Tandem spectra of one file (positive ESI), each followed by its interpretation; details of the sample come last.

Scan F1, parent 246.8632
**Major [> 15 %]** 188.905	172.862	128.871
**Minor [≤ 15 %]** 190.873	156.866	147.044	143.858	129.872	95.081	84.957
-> Reads as inorganic or metal-containing ion. (p = 0.80).

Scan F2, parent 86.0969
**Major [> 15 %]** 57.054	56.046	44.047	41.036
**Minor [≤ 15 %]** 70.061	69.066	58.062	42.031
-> Tentative composition C5H12N+. The call may need more than this one scan. Much of the strong signal is not assigned to this ion.

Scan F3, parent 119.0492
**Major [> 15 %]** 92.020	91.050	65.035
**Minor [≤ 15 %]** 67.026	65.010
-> Tentative composition C8H7O+. The call may need more than this one scan. Much of the strong signal is not assigned to this ion.

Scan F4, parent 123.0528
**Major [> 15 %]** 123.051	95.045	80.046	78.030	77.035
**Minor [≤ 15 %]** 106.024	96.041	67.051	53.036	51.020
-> Mass differences fit HNCO to 80.046, CH3NO to 78.030. Formula: undetermined. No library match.

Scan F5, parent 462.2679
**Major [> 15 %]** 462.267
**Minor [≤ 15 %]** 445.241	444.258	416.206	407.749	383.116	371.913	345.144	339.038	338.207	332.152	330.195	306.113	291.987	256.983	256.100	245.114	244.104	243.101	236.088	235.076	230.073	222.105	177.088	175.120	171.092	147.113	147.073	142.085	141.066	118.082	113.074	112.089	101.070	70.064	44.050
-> Fragments with one fitting formula: 147.113 C6H15N2O2+, 101.070 C4H9N2O+, 44.050 C2H6N+. Formula: undetermined. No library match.

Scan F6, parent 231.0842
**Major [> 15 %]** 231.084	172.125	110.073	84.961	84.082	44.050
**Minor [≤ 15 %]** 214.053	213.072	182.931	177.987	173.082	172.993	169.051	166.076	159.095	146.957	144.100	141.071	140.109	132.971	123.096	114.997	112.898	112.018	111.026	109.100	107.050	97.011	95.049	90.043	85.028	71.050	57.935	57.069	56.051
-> Mass differences fit H2O to 213.072. Fragments with one fitting formula: 95.049 C6H7O+. Formula: undetermined. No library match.

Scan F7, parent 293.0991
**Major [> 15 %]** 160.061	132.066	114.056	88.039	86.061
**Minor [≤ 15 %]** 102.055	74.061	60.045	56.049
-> Tentative composition C10H17N2O8+. The call may need more than this one scan. (p = 0.52).
Peak formulas, by exact mass: 56.049 = C3H6N+; 60.045 = C2H6NO+; 74.061 = C3H8NO+; 86.061 = C4H8NO+; 88.039 = C3H6NO2+; 102.055 = C4H8NO2+; 132.066 = C5H10NO3+; 160.061 = C6H10NO4+
Ranked candidates for C10H16N2O8 [M+H]+: EDTA, O=C(O)CN(CCN(CC(=O)O)CC(=O)O)CC(=O)O: 0.35; not listed: 0.65

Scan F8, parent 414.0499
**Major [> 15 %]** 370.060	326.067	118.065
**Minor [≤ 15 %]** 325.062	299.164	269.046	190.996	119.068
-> Mass differences fit CO2 to 370.060. Fragments with one fitting formula: 118.065 C8H8N+. Formula: undetermined. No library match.

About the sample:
Organism: Homo sapiens
Acquired on: 6545 Q-TOF LC/MS
This injection: dose: 50 uL injection
Study: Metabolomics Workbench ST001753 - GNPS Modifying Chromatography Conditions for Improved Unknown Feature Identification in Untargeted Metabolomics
